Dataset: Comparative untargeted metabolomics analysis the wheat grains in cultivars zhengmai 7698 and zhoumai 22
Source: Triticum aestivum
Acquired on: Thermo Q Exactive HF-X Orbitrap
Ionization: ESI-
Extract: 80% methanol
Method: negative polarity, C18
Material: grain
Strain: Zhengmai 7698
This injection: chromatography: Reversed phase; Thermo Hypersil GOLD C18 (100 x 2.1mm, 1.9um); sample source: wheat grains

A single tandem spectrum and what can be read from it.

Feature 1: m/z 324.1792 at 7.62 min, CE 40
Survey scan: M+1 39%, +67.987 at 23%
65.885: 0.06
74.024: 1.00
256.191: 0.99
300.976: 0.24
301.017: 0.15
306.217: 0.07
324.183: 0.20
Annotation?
Composition C15H27NNaO5-; not identified further. Another ion of the same compound would help confirm this.
